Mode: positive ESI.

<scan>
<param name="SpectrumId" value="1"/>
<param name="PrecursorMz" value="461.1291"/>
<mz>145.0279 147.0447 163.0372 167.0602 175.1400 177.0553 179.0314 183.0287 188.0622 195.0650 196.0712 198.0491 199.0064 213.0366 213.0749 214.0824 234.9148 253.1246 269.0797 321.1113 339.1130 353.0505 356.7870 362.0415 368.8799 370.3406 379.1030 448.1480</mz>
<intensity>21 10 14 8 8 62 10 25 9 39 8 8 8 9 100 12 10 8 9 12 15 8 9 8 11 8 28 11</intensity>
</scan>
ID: Best ion formula, uncertain: C19H25O13+. Confidence 0.60. Observed at 2.9 min.
Fragment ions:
m/z 379.1030 C18H19O9+ loss of CH6O4
m/z 269.0797 C16H13O4+ loss of C3H12O9
m/z 213.0749 C10H13O5+
m/z 199.0064 C4H7O9+
m/z 195.0650 C10H11O4+
m/z 183.0287 C8H7O5+
m/z 177.0553 C10H9O3+
m/z 147.0447 C9H7O2+
m/z 145.0279 C9H5O2+

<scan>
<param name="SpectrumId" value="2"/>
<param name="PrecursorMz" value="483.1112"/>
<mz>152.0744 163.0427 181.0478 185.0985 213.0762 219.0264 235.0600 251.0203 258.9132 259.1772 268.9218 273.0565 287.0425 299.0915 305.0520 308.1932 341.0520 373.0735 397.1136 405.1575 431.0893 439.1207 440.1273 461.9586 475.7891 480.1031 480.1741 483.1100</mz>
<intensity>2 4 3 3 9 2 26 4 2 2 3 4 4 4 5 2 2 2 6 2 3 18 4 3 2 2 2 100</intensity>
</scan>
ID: C19H24NaO13+; most likely C19H24O13 as [M+Na]+. No structure assigned. This ion alone may not settle the call. Confidence 0.83. Observed at 3.0 min.
Fragment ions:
m/z 483.1100 C19H24NaO13+ precursor
m/z 439.1207 C18H24NaO11+ loss of CO2
m/z 397.1136 C18H21O10+ loss of CH3NaO3
m/z 341.0520 C14H13O10+ loss of C5H11NaO3
m/z 305.0520 C11H13O10+ loss of C8H11NaO3
m/z 299.0915 C17H15O5+ loss of C2H9NaO8
m/z 273.0565 C9H14NaO8+
m/z 251.0203 C11H7O7+
m/z 235.0600 C12H11O5+
m/z 219.0264 C9H8NaO5+
m/z 213.0762 C10H13O5+

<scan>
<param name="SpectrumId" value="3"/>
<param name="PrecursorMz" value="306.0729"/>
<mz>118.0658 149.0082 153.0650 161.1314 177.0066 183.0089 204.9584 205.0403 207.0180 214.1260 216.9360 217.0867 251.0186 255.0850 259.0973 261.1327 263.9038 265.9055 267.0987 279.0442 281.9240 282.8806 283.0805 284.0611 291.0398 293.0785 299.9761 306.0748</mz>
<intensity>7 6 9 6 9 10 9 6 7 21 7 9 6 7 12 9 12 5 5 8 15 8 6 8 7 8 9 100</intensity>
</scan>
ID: Composition C16H13NNaO4+; not identified further. This ion alone may not settle the call. Observed at 3.1 min.

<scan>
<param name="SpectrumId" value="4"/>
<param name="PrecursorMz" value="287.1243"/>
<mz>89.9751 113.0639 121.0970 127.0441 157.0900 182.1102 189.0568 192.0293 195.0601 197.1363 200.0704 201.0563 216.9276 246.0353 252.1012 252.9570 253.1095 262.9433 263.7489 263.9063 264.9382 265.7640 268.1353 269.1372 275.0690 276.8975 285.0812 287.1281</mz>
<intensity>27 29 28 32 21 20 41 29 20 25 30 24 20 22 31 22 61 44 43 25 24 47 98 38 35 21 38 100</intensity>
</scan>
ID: Composition C15H20NaO4+; not identified further. This ion alone may not settle the call. Much of the strong signal is not assigned to this ion. Observed at 3.3 min.

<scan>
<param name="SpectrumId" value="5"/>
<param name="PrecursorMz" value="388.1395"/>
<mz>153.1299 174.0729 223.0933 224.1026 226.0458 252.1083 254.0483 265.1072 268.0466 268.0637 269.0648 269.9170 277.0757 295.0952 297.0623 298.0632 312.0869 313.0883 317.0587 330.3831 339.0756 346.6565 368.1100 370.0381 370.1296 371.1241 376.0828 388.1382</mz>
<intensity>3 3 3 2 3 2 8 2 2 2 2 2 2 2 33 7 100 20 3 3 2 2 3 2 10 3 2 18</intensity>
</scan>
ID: C20H22NO7+; most likely C20H21NO7 as [M+H]+. No structure assigned. Confidence 0.89. Observed at 3.4 min.
Fragment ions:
m/z 388.1382 C20H22NO7+ precursor
m/z 370.1296 C20H20NO6+ loss of H2O
m/z 312.0869 C17H14NO5+ loss of C3H8O2

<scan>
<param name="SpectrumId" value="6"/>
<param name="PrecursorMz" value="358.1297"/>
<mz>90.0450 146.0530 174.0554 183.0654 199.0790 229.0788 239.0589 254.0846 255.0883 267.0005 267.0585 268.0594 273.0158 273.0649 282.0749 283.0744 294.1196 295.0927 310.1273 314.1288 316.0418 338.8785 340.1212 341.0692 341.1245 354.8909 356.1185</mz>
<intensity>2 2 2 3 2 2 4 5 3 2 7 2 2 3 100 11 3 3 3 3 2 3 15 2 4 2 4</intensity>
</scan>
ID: No annotation. Observed at 3.4 min.

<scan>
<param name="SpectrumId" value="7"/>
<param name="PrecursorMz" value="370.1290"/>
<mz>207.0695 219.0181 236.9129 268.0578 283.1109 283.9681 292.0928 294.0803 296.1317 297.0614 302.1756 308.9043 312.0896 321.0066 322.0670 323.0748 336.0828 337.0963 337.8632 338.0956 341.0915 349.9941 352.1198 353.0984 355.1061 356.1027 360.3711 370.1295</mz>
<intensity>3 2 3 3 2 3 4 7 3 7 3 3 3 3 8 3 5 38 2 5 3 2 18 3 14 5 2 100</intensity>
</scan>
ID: Best ion formula, uncertain: C20H20NO6+. Confidence 0.89. Observed at 3.4 min.
Fragment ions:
m/z 370.1295 C20H20NO6+ precursor
m/z 353.0984 C20H17O6+ loss of NH3
m/z 352.1198 C20H18NO5+ loss of H2O
m/z 268.0578 C15H10NO4+ loss of C5H10O2

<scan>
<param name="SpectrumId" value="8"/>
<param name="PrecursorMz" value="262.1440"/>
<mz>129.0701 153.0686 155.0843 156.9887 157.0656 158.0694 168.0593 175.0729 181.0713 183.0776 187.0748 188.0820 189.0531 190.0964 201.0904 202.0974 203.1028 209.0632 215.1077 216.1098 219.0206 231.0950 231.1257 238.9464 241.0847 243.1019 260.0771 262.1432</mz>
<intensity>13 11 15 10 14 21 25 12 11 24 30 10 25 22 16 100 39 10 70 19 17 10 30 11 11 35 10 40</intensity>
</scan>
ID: Best ion formula, uncertain: C15H20NO3+. Confidence 0.84. Observed at 4.1 min.
Fragment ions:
m/z 262.1432 C15H20NO3+ precursor
m/z 215.1077 C14H15O2+ loss of CH5NO
m/z 201.0904 C13H13O2+ loss of C2H7NO
m/z 189.0531 C11H9O3+ loss of C4H11N
m/z 187.0748 C12H11O2+ loss of C3H9NO
m/z 157.0656 C11H9O+ loss of C4H11NO2
m/z 155.0843 C12H11+ loss of C3H9NO3
m/z 153.0686 C12H9+ loss of C3H11NO3
m/z 129.0701 C10H9+ loss of C5H11NO3

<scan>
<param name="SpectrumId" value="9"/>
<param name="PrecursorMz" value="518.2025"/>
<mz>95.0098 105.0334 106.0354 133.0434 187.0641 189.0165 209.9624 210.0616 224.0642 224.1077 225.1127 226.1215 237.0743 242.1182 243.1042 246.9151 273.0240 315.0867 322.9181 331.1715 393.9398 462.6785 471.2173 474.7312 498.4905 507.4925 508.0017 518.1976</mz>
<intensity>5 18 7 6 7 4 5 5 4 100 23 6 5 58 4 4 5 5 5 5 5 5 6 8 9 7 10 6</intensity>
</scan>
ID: Ranked ion formulas (unconfirmed): C26H32NO10+, score 0.47. Observed at 4.2 min.

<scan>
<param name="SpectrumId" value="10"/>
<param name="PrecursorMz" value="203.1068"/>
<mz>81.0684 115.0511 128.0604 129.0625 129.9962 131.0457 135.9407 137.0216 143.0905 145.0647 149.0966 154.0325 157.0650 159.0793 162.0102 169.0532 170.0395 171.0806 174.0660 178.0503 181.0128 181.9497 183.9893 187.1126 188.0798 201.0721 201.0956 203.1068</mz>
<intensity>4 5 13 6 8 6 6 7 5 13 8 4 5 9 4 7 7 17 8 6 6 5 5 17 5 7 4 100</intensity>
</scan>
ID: Best ion formula, uncertain: C13H15O2+. Observed at 4.2 min.

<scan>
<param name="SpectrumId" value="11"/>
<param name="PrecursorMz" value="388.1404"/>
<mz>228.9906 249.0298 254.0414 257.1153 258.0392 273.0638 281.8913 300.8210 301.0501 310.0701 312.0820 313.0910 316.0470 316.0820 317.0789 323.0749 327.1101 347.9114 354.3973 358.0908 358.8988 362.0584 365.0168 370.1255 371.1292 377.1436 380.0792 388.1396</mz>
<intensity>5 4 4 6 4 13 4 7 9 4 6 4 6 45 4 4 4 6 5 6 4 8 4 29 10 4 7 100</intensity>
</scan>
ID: Ranked ion formulas (unconfirmed): C20H22NO7+, score 0.39. Observed at 4.2 min.

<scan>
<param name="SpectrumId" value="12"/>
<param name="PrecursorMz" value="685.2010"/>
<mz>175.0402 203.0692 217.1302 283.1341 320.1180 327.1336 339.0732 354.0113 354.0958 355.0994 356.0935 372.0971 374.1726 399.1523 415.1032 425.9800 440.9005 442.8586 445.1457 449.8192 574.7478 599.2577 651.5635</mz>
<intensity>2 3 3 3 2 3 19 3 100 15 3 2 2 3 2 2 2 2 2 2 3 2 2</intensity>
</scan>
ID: C34H34N2NaO12+; most likely C17H17NO6 as [2M+Na]+. No structure assigned. This ion alone may not settle the call. Confidence 0.76. Observed at 4.3 min.

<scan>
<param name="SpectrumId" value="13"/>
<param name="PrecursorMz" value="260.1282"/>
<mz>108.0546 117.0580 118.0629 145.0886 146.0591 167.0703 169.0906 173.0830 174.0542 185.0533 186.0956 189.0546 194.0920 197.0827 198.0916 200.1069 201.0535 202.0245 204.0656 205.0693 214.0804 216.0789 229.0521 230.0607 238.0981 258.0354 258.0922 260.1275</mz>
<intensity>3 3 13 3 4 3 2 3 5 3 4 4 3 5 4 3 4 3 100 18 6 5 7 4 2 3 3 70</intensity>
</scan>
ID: C15H18NO3+; most likely C15H17NO3 as [M+H]+. No structure assigned. Confidence 0.88. Observed at 4.8 min.
Fragment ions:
m/z 260.1275 C15H18NO3+ precursor
m/z 204.0656 C11H10NO3+ loss of C4H8
m/z 198.0916 C13H12NO+ loss of C2H6O2
m/z 189.0546 C11H9O3+ loss of C4H9N
m/z 174.0542 C10H8NO2+ loss of C5H10O
m/z 146.0591 C9H8NO+ loss of C6H10O2

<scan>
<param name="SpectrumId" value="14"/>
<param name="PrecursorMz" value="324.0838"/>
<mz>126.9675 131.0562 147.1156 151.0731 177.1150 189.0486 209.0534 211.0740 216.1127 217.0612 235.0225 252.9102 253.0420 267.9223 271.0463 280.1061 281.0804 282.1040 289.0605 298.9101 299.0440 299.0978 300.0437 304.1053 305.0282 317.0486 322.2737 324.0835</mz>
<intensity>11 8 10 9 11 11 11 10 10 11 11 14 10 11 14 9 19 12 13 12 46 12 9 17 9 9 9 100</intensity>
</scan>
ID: Composition C16H15NNaO5+; not identified further. This ion alone may not settle the call. Much of the strong signal is not assigned to this ion. Observed at 4.9 min.

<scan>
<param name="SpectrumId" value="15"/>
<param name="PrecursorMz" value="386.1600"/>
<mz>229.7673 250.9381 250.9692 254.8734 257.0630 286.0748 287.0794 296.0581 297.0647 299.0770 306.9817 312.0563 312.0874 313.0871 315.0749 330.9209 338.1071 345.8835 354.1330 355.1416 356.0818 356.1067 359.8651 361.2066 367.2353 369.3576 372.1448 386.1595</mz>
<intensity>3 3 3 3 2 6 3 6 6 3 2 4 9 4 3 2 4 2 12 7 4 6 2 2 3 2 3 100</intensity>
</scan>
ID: Mass differences fit CH4O to 354.1330. Observed at 5.2 min.

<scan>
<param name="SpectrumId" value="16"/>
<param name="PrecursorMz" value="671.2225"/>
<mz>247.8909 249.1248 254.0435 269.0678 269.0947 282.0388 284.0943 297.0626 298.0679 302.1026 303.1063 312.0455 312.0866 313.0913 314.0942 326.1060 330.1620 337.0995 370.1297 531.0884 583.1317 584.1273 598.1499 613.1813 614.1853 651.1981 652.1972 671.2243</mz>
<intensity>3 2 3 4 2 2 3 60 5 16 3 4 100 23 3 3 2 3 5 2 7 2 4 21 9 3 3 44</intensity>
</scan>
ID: Best ion formula, uncertain: C36H35N2O11+. Confidence 0.74. Observed at 5.2 min.
Fragment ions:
m/z 671.2243 C36H35N2O11+ precursor
m/z 613.1813 C33H29N2O10+ loss of C3H6O
m/z 583.1317 C31H23N2O10+ loss of C5H12O
m/z 370.1297 C20H20NO6+
m/z 312.0866 C17H14NO5+
m/z 302.1026 C16H16NO5+

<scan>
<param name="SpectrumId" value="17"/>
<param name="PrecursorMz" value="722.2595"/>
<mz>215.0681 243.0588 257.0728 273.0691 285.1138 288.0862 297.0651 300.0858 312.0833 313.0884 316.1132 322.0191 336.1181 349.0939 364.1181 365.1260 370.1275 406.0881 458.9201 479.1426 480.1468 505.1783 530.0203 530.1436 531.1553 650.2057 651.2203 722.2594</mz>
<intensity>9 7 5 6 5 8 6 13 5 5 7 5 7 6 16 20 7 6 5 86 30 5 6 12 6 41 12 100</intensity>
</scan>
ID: Ranked ion formulas (unconfirmed): C41H40NO11+, score 0.12. Observed at 6.0 min.

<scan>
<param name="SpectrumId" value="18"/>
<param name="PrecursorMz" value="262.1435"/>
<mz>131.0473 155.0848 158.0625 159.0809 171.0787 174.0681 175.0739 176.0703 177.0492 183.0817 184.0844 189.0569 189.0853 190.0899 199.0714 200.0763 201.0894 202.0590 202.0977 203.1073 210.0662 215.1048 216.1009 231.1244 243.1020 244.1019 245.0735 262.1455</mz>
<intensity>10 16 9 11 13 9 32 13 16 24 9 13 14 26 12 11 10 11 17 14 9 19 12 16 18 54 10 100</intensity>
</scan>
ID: Best ion formula, uncertain: C15H20NO3+. Observed at 6.0 min.

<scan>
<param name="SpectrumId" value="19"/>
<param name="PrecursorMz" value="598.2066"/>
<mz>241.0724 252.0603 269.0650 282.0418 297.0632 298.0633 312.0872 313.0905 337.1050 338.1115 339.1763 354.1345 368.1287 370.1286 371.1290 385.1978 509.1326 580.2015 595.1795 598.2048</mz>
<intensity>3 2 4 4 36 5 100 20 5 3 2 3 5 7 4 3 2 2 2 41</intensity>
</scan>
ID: Ranked ion formulas (unconfirmed): C34H32NO9+, score 0.25. Observed at 6.3 min.

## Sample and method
Species: Citrus sinensis
MS platform: maXis 4G
Study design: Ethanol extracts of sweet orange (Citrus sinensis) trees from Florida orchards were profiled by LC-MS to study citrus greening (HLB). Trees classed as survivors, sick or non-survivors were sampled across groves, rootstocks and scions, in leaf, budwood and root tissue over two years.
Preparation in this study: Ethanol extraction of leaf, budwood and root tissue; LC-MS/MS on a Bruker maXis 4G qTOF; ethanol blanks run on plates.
This injection: genotype: rootstock Sour Orange; setting: orchard grove; strain: Parson Brown scion; disease rating: 0.5; extract: ethanol; material: Roots
Title: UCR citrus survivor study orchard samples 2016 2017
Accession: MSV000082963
